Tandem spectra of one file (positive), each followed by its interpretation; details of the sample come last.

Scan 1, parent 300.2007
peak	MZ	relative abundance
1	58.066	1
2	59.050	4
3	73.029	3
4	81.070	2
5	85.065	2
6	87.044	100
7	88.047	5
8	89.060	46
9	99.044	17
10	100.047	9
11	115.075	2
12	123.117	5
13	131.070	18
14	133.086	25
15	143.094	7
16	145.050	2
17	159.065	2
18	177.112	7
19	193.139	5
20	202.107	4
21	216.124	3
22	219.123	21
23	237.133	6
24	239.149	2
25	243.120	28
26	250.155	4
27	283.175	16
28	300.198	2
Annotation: Likely Hexaethylene glycol, OCCOCCOCCOCCOCCOCCO (C12H26O7, [M+NH4]+). (p = 0.78). tR 1.8 min.
Assigned peaks: 87.044 C4H7O2+; 89.060 C4H9O2+ (*CCOCCO); 99.044 C5H7O2+; 123.117 C9H15+; 131.070 C6H11O3+; 219.123 C10H19O5+; 237.133 C10H21O6+ (*OCCOCCOCCOCCOCCO); 283.175 C12H27O7+
Chance of each structure for C12H26O7 [M+NH4]+: Hexaethylene glycol, OCCOCCOCCOCCOCCOCCO: 0.78; other: 0.22

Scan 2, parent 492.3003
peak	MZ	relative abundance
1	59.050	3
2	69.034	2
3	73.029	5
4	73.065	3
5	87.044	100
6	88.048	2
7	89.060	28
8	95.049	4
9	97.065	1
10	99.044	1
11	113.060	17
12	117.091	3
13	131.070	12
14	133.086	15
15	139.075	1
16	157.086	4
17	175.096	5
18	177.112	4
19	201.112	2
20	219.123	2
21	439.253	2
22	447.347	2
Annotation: Tentatively OCCOCCOCCOCCOCCOOCCOCCOCCOCCOCCO or a related isomer (C20H42O12, [M+NH4]+). (p = 0.52). tR 1.9 min.
Assigned peaks: 73.029 C3H5O2+; 87.044 C4H7O2+; 89.060 C4H9O2+; 95.049 C6H7O+; 113.060 C6H9O2+; 131.070 C6H11O3+; 175.096 C8H15O4+
Chance of each structure for C20H42O12 [M+NH4]+: OCCOCCOCCOCCOCCOOCCOCCOCCOCCOCCO: 0.20; other: 0.80

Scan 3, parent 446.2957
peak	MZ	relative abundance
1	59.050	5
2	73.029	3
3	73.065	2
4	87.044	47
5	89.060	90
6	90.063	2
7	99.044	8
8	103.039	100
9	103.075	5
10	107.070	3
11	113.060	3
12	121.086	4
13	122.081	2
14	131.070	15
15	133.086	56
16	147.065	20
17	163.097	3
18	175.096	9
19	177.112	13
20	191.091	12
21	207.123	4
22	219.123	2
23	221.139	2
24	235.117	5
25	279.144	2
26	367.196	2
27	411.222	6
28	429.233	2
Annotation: Ion C19H44NO10+, likely [M+NH4]+ of C19H40O10; structure open. (p = 0.82). tR 1.9 min.
Assigned peaks: 59.050 C3H7O+; 87.044 C4H7O2+; 89.060 C4H9O2+; 99.044 C5H7O2+; 103.039 C4H7O3+; 103.075 C5H11O2+; 121.086 C5H13O3+; 131.070 C6H11O3+; 147.065 C6H11O4+; 175.096 C8H15O4+; 177.112 C8H17O4+; 191.091 C8H15O5+; 235.117 C10H19O6+
Chance of each structure for C19H40O10 [M+NH4]+: nonaethylene glycol monomethyl ether, COCCOCCOCCOCCOCCOCCOCCOCCOCCO: 0.46; other: 0.54

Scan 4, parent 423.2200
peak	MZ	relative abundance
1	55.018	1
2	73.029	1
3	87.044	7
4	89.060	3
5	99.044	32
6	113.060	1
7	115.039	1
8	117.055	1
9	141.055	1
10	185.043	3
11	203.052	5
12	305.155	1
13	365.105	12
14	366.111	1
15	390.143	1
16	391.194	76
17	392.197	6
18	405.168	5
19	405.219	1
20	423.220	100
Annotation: Ion C17H36NaO10+, likely [M+Na]+ of C17H36O10; structure open. Another ion of the same compound would help confirm this. (p = 0.72). tR 1.9 min.
Assigned peaks: 87.044 C4H7O2+; 89.060 C4H9O2+; 99.044 C5H7O2+; 203.052 C6H12NaO6+; 391.194 C16H32NaO9+; 423.220 precursor

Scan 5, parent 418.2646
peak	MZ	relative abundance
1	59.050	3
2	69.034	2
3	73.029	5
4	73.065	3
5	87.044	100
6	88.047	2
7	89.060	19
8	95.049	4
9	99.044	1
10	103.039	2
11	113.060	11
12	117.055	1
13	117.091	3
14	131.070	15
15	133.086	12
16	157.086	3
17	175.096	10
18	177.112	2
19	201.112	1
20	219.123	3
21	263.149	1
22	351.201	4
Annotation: Tentatively COC(O)COCCOCCOCCOCCOCCOCCOCCO or a related isomer (C17H36O10, [M+NH4]+). (p = 0.51). tR 1.9 min.
Assigned peaks: 73.029 C3H5O2+; 87.044 C4H7O2+; 89.060 C4H9O2+; 113.060 C6H9O2+; 131.070 C6H11O3+; 175.096 C8H15O4+; 351.201 C16H31O8+
Chance of each structure for C17H36O10 [M+NH4]+: COC(O)COCCOCCOCCOCCOCCOCCOCCO: 0.17; other: 0.83

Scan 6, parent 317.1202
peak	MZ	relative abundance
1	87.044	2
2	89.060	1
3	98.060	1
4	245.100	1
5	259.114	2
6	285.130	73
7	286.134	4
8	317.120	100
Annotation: Formula candidates: C12H22NaO8+ (score 0.48, explains 83%); C18H21O3S+ (score 0.41, explains 83%). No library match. tR 1.9 min.

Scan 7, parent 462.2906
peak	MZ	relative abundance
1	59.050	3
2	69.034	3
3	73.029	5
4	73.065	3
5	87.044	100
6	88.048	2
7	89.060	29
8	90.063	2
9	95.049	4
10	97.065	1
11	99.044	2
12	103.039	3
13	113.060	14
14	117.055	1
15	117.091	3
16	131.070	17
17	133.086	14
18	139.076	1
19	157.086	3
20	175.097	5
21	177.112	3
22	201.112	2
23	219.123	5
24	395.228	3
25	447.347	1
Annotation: Ion C19H44NO11+, likely [M+NH4]+ of C19H40O11; structure open. (p = 0.75). tR 1.9 min.
Assigned peaks: 73.029 C3H5O2+; 87.044 C4H7O2+; 89.060 C4H9O2+; 95.049 C6H7O+; 113.060 C6H9O2+; 131.070 C6H11O3+; 175.097 C8H15O4+; 219.123 C10H19O5+
Chance of each structure for C19H40O11 [M+NH4]+: COC(O)COCCOCCOCCOCCOCCOCCOCCOCCO: 0.18; OCCOCCOCCOCCOCCOCCOCCOCCOCCOCO: 0.05; other: 0.77

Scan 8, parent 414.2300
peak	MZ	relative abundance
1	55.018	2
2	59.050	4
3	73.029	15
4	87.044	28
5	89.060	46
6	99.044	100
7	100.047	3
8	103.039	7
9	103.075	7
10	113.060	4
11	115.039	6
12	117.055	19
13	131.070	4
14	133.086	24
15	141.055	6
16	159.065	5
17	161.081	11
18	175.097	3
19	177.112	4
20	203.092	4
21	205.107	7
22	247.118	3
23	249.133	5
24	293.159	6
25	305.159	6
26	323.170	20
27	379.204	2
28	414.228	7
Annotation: By mass alone: 161.081 C7H13O4+, 141.055 C7H9O3+, 117.055 C5H9O3+, 115.039 C5H7O3+, 103.075 C5H11O2+, 103.039 C4H7O3+, 99.044 C5H7O2+, 89.060 C4H9O2+, 87.044 C4H7O2+, 73.029 C3H5O2+. Formula candidates: C21H36NO5S+ (score 0.45, explains 90%). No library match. tR 1.9 min.

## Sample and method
Source given for the study: environmental samples
Mass spectrometer: Q Exactive
Preparation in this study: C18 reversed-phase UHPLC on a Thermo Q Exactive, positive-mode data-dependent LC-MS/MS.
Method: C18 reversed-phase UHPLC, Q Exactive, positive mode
Title: EMP 500 Metabolomics
Keywords: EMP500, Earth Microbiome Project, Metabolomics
